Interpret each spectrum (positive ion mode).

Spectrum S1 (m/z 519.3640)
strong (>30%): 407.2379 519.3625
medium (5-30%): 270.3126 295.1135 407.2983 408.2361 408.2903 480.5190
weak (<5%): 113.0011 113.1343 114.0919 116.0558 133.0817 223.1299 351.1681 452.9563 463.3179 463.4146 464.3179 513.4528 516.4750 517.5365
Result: Small ions: 114.0919 C6H12NO+. No formula scored well. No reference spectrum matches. RT 9.6 min.

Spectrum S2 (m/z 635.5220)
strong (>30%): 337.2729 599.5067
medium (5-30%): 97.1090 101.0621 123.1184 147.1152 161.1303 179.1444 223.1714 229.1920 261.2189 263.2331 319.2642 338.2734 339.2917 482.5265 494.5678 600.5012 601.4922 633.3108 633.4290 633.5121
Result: The ion is C39H71O6+. A better scan would help confirm this. RT 9.8 min.

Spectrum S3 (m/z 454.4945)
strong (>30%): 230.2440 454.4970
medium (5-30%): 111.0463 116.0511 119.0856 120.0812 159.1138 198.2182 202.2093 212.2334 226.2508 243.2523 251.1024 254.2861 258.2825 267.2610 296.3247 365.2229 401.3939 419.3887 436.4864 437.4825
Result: Small ions: 120.0812 C8H10N+, 119.0856 C9H11+. Commonly read as 120.0812 (phenylalanine immonium), though other structures fit. No formula scored well. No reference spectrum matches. RT 9.6 min.

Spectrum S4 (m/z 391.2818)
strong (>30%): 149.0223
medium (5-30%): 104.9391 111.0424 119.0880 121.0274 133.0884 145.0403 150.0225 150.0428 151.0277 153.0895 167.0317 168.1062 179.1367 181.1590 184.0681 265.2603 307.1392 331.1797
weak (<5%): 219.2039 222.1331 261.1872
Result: Best ion formula, uncertain: C24H39O4+. Class: Benzene and substituted derivatives. RT 8.8 min.
Annotated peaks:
181.1590 C12H21O+
149.0223 C8H5O3+
121.0274 C7H5O2+

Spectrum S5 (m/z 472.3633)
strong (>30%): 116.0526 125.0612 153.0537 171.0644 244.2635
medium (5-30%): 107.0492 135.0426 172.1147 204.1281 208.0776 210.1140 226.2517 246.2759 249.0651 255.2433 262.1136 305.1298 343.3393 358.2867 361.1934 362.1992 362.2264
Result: Best ion formula, uncertain: C26H50NO6+. RT 8.6 min.

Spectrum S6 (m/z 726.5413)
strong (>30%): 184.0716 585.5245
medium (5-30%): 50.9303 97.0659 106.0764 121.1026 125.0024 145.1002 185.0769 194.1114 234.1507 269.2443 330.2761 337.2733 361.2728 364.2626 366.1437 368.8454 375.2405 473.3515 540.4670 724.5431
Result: Best ion formula, uncertain: C41H77NO7P+. Class: Glycerophospholipids. RT 7.9 min.
Annotated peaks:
585.5245 C39H69O3+
473.3515 C29H47NO4+•
375.2405 C22H33NO4+•
366.1437 C18H25NO5P+
361.2728 C23H37O3+
337.2733 C21H37O3+
145.1002 C11H13+

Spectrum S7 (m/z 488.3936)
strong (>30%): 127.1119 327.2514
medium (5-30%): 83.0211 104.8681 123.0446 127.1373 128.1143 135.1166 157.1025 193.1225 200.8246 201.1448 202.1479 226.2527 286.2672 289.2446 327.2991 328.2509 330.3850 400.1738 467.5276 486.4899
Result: Best ion formula, uncertain: C27H54NO6+. RT 9.4 min.
Annotated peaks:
327.2514 C19H35O4+
226.2527 C15H32N+
193.1225 C12H17O2+
135.1166 C10H15+
127.1119 C8H15O+
123.0446 C7H7O2+

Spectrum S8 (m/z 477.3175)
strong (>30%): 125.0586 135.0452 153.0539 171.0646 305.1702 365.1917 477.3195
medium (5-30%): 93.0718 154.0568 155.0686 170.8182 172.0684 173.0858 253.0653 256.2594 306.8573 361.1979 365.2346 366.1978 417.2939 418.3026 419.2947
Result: Ion C26H46NaO6+, likely [M+Na]+ of C26H46O6; structure open. RT 8.9 min.
Ranked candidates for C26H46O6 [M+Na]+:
CCCCC(CC)COC(=O)C1CCC(OC(C)=O)CC1C(=O)OCC(CC)CCCC (in silico): 0.06
CCCCC(CC)COC(=O)C1CC(OC(C)=O)CC(C(=O)OCC(CC)CCCC)C1 (in silico): 0.04
other: 0.90
Annotated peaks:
477.3195 C26H46NaO6+ (precursor)
365.1917 C18H30NaO6+
361.1979 C19H30NaO5+
305.1702 C16H26NaO4+
171.0646 C8H11O4+
155.0686 C6H12NaO3+
153.0539 C8H9O3+
125.0586 C7H9O2+

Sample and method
Species named by the depositors: Pseudomonas aeruginosa group
MS platform: maXis
Health: cystic fibrosis
Material: sputum (uncultured)
Data set: WinCF pH Experiments
Accession: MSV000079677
